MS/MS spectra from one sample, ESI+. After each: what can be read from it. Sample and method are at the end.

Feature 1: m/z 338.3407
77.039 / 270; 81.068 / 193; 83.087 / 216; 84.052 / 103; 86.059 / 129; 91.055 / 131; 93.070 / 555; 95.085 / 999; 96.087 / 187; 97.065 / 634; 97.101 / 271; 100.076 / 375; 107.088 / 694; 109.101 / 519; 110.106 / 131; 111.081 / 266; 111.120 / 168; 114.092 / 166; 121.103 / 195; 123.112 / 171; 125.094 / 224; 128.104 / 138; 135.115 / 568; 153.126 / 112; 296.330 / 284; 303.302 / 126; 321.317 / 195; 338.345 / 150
Likely formula C22H43NO ([M+H]+, ion C22H44NO+). Likely class: Fatty Acyls. A better scan would help confirm this. Confidence 0.86. RT = 9.9 min.
Peaks: 77.039 C6H5+; 93.070 C7H9+; 95.085 C7H11+; 97.065 C6H9O+; 97.101 C7H13+; 100.076 C5H10NO+; 109.101 C8H13+; 114.092 C6H12NO+; 296.330 C20H42N+ (loss of C2H2O); 338.345 precursor

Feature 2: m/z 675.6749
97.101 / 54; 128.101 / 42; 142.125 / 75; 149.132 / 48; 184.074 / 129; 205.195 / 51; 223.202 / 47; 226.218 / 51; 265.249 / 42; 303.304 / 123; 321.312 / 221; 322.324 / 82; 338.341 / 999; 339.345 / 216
Ion formula probably C44H87N2O2+. Confidence 0.85. RT = 9.9 min.
Peaks: 97.101 C7H13+; 149.132 C11H17+; 205.195 C15H25+; 303.304 C22H39+; 338.341 C22H44NO+

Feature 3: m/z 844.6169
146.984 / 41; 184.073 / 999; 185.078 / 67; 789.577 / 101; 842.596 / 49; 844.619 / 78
Ion formula probably C48H88NNaO7P+. Confidence 0.52. RT = 10.1 min.
Peaks: 146.984 C4H4O4P+; 844.619 precursor

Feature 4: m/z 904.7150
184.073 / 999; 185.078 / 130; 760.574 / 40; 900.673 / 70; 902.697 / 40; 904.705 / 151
Likely formula C54H98NO7P ([M+H]+, ion C54H99NO7P+). Likely class: Glycerophospholipids. Confidence 0.85. RT = 10.1 min

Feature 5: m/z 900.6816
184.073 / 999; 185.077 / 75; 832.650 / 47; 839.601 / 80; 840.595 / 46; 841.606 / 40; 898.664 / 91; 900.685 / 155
Ion formula probably C54H95NO7P+. A better scan would help confirm this. Confidence 0.73. RT = 10.2 min.
Peaks: 841.606 C51H86O7P+ (loss of C3H9N); 900.685 precursor

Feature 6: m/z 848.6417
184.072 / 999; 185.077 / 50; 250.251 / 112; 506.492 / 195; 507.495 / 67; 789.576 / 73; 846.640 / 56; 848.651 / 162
A weak lead: PC O-42:7, C50H88NO7P, [M+H]+. The selected precursor is its M+2 isotope peak. Confidence 0.59. RT = 10.3 min

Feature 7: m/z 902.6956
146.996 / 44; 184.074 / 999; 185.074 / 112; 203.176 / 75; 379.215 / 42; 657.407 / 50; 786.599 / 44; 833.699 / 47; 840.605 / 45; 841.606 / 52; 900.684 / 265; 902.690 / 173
Ion formula probably C54H97NO7P+. Confidence 0.67. RT = 10.3 min

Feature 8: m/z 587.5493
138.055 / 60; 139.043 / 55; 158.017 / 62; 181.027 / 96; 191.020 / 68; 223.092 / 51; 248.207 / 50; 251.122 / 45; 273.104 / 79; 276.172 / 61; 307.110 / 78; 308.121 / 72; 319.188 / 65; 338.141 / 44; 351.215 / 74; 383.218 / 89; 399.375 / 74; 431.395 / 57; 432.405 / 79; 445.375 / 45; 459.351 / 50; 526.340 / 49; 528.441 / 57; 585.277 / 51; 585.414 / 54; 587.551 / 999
Ion formula probably C38H71N2O2+. RT = 10.4 min

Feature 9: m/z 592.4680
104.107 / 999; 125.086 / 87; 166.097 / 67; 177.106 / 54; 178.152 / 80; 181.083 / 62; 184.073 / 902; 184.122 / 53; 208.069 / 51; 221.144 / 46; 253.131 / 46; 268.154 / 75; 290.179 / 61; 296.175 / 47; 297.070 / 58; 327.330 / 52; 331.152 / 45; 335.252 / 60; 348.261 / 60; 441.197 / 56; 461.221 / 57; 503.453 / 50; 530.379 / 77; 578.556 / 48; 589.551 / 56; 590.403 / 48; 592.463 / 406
Likely the lipid LPC O-24:1 (C32H66NO6P, [M+H]+). Confidence 0.75. RT = 10.4 min.
Peaks: 104.107 C5H14NO+; 592.463 precursor

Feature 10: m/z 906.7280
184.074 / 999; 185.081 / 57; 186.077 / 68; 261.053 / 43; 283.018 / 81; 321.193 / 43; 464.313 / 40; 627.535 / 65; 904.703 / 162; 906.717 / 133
Likely the lipid PC O-46:5 (C54H100NO7P, [M+H]+). Confidence 0.75. RT = 10.4 min.
Peaks: 185.081 C9H13O4+; 464.313 C23H47NO6P+; 627.535 C41H71O4+

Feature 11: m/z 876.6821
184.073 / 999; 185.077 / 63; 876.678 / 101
Likely formula C52H94NO7P ([M+H]+, ion C52H95NO7P+). Confidence 0.86. RT = 10.4 min

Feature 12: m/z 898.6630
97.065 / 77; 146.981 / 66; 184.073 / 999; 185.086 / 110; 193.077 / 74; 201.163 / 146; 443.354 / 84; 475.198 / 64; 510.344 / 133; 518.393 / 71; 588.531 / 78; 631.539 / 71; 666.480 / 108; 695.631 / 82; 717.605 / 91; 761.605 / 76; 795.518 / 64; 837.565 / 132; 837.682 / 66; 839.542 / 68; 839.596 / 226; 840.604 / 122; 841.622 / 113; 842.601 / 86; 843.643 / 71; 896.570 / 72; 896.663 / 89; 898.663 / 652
Ion formula probably C52H94NNaO7P+. This ion alone may not settle the call. Confidence 0.85. RT = 10.4 min.
Peaks: 97.065 C6H9O+; 146.981 C2H5NaO4P+; 201.163 C15H21+; 518.393 C26H58NNaO5P+; 666.480 C36H70NNaO6P+; 842.601 C48H86NNaO7P+ (loss of C4H8); 898.663 precursor

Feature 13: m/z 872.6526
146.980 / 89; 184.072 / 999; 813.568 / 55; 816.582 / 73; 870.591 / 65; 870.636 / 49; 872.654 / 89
Ion formula probably C52H91NO7P+. A better scan would help confirm this. Confidence 0.61. RT = 10.4 min

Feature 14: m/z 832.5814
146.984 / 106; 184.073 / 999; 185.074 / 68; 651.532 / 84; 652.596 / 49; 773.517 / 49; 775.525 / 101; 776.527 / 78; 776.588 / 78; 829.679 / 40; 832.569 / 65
A weak lead: PC 40:7, C48H82NO8P, [M+H]+. Confidence 0.56. RT = 10.5 min.
Peaks: 146.984 C4H4O4P+; 775.525 C45H76O8P+ (loss of C3H7N)

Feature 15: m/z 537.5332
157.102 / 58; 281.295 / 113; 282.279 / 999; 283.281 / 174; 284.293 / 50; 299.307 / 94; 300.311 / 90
Ion formula C34H69N2O2+; adduct and structure open. A better scan would help confirm this. RT = 10.5 min

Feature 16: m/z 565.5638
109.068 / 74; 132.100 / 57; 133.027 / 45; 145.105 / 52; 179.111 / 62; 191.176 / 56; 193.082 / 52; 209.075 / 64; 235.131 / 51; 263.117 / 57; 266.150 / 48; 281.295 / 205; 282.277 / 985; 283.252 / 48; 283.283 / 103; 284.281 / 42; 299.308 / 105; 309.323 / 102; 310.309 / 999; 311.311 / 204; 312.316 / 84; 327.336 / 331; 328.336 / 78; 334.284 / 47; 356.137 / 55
Ion formula probably C36H73N2O2+. A better scan would help confirm this. Confidence 0.66. RT = 10.6 min.
Candidates for C36H72N2O2 [M+H]+, with the chance of each: N-[2-(hexadecanoylamino)ethyl]octadecanamide, CCCCCCCCCCCCCCCCCC(=O)NCCNC(=O)CCCCCCCCCCCCCCC: 48%; something else: 52%
Peaks: 281.295 C18H37N2+; 310.309 C20H40NO+; 327.336 C20H43N2O+

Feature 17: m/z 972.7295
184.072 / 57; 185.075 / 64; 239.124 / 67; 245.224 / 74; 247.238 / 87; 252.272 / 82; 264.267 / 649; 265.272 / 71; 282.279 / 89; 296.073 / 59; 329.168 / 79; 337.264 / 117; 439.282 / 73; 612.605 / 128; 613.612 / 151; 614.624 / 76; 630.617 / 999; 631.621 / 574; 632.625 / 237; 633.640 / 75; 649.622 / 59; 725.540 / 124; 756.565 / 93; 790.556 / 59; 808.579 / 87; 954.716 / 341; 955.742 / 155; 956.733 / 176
Likely formula C54H101NO13 ([M+H]+, ion C54H102NO13+). RT = 10.6 min

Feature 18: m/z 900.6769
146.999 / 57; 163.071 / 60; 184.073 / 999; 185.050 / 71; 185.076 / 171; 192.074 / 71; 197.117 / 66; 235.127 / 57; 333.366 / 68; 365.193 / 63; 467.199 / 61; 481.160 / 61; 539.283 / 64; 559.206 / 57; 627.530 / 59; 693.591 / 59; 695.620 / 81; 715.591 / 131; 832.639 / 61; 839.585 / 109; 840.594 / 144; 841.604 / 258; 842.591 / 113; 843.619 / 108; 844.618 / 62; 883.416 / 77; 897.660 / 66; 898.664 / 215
Ion formula probably C52H96NNaO7P+. This ion alone may not settle the call. Confidence 0.59. RT = 10.7 min.
Peaks: 192.074 C5H16NNaO3P+; 197.117 C11H17O3+; 627.530 C39H72NaO4+; 841.604 C49H87NaO7P+ (loss of C3H9N); 843.619 C49H89NaO7P+ (loss of C3H7N); 844.618 C48H88NNaO7P+ (loss of C4H8)

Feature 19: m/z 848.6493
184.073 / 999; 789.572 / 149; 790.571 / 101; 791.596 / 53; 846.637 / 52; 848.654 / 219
A weak lead: PC O-42:6, C50H90NO7P, [M+H]+. A better scan would help confirm this. Confidence 0.66. RT = 10.7 min.
Peaks: 790.571 C46H81NO7P+ (loss of C4H10); 848.654 precursor

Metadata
Species: Homo sapiens
Instrument: maXis
Study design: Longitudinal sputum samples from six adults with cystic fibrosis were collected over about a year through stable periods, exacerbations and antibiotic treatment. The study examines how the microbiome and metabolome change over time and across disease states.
Material: sputum
Extract: ethyl acetate and methanol
Method: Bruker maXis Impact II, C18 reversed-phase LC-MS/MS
Clinical group: cystic fibrosis
Title: Longitudinal CF Sputum Samples
Repository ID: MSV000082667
